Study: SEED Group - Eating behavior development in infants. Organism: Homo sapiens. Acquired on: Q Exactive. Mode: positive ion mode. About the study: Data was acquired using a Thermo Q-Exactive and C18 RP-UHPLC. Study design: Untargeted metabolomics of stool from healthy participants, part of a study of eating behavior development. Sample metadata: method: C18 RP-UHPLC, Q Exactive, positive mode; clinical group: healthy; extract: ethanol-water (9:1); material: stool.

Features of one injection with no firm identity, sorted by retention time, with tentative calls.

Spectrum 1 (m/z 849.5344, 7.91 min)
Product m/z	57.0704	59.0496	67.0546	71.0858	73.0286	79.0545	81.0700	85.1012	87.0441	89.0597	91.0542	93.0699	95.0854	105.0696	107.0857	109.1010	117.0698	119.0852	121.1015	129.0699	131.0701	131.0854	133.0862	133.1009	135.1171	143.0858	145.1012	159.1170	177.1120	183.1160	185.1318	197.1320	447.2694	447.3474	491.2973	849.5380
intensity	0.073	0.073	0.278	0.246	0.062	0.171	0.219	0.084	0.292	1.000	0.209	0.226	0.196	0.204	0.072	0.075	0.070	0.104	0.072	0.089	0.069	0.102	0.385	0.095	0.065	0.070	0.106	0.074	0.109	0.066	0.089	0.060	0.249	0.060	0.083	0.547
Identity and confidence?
Tentative composition C42H82KO14+. This ion alone may not settle the call.
Peak assignments: 849.5380 precursor; 491.2973 C23H48KO8+; 447.3474 C28H47O4+; 197.1320 C15H17+; 185.1318 C14H17+; 183.1160 C14H15+; 177.1120 C8H17O4+; 159.1170 C12H15+; 145.1012 C11H13+; 143.0858 C11H11+; 135.1171 C10H15+; 131.0854 C10H11+; 131.0701 C6H11O3+; 129.0699 C10H9+; 121.1015 C9H13+; 119.0852 C9H11+; 117.0698 C9H9+; 109.1010 C8H13+; 107.0857 C8H11+; 105.0696 C8H9+; 95.0854 C7H11+; 93.0699 C7H9+; 91.0542 C7H7+; 89.0597 C4H9O2+; 87.0441 C4H7O2+; 85.1012 C6H13+; 81.0700 C6H9+; 79.0545 C6H7+; 73.0286 C3H5O2+; 71.0858 C5H11+; 67.0546 C5H7+; 59.0496 C3H7O+; 57.0704 C4H9+

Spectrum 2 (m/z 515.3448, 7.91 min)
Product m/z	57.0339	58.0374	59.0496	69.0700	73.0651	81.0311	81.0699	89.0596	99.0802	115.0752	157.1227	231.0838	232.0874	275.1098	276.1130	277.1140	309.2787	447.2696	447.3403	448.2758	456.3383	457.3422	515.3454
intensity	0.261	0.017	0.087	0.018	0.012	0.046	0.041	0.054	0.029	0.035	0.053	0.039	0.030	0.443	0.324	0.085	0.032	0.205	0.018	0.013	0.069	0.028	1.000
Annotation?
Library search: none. Formula: undetermined. By mass alone: 157.1227 C9H17O2+, 89.0596 C4H9O2+, 81.0699 C6H9+, 59.0496 C3H7O+, 57.0339 C3H5O+.

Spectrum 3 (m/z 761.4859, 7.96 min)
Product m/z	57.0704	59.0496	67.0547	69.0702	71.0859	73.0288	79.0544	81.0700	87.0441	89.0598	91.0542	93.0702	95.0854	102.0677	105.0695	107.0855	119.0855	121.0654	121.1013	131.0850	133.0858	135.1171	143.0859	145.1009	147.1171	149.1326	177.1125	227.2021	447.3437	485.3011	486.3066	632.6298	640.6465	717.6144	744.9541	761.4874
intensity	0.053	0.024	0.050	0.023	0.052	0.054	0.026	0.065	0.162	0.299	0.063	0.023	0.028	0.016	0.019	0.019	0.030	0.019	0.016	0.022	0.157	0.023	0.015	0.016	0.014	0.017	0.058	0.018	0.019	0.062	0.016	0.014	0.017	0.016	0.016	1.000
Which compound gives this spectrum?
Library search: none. Formula: undetermined. By mass alone: 149.1326 C11H17+, 145.1009 C11H13+, 135.1171 C10H15+, 131.0850 C10H11+, 121.1013 C9H13+, 121.0654 C8H9O+, 119.0855 C9H11+, 107.0855 C8H11+, 105.0695 C8H9+, 95.0854 C7H11+, 93.0702 C7H9+, 91.0542 C7H7+, 89.0598 C4H9O2+, 87.0441 C4H7O2+, 81.0700 C6H9+, 79.0544 C6H7+, 73.0288 C3H5O2+, 71.0859 C5H11+, 69.0702 C5H9+, 67.0547 C5H7+, 59.0496 C3H7O+, 57.0704 C4H9+.

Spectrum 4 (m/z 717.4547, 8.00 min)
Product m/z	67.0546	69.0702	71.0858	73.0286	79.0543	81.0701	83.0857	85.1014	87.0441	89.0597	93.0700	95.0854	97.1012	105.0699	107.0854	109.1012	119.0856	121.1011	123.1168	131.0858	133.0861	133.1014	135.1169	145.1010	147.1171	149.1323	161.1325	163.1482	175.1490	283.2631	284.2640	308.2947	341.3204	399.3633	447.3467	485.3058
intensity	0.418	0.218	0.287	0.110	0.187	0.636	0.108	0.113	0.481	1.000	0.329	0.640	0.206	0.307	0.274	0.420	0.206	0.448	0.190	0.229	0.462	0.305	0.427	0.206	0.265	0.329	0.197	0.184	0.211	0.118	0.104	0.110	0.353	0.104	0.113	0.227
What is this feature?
[M+K]+ of C36H70O11; a weak lead is CCCCCCCCC=CCCCCCCCC(=O)OCCOCCOCCOCCOCCOCCOCCOCCOCCO or something close to it. This ion alone may not settle the call.
Peak assignments: 341.3204 C25H41+; 283.2631 C18H35O2+; 175.1490 C13H19+; 163.1482 C12H19+; 161.1325 C12H17+; 149.1323 C11H17+; 147.1171 C11H15+; 145.1010 C11H13+; 135.1169 C10H15+; 131.0858 C10H11+; 123.1168 C9H15+; 121.1011 C9H13+; 119.0856 C9H11+; 109.1012 C8H13+; 107.0854 C8H11+; 105.0699 C8H9+; 97.1012 C7H13+; 95.0854 C7H11+; 93.0700 C7H9+; 89.0597 C4H9O2+; 87.0441 C4H7O2+; 85.1014 C6H13+; 83.0857 C6H11+; 81.0701 C6H9+; 79.0543 C6H7+; 73.0286 C3H5O2+; 71.0858 C5H11+; 69.0702 C5H9+; 67.0546 C5H7+

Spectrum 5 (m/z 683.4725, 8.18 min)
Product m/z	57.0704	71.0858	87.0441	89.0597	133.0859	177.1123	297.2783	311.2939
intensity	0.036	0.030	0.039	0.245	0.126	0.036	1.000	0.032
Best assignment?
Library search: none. Candidate ion formulas, none certain: C38H67O10+ (100% of fragment height). The first would be C38H66O10 as [M+H]+. By mass alone: 89.0597 C4H9O2+.

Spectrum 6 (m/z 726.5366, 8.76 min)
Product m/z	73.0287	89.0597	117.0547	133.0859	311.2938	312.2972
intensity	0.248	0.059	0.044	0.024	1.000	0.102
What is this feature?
[M+NH4]+ of C37H72O12; a weak lead is CCCCCCCCCCCCCCCCCC(=O)OCCOCCOCCOCCOCCOCCOCCOCCOCCC(=O)O or something close to it.
Peak assignments: 311.2938 C20H39O2+; 117.0547 C5H9O3+; 89.0597 C4H9O2+; 73.0287 C3H5O2+
Possible structures for C37H72O12 [M+NH4]+ (probability): CCCCCCCCCCCCCCCCCC(=O)OCCOCCOCCOCCOCCOCCOCCOCCOCCC(=O)O (58%); CCCCCCCCCCCCCCCCCC(=O)OCCOCCOCCOCCOCCOCCOCCOCCOCC(=O)OC (9%); other (33%)

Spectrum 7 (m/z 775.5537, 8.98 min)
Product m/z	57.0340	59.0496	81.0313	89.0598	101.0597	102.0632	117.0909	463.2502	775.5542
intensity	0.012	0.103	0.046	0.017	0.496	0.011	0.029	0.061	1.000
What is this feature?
Ion C40H80NaO12+, likely [M+Na]+ of C40H80O12; structure open. This ion alone may not settle the call.
Peak assignments: 775.5542 precursor; 463.2502 C20H40NaO10+; 117.0909 C6H13O2+; 101.0597 C5H9O2+; 81.0313 C3H6NaO+; 59.0496 C3H7O+
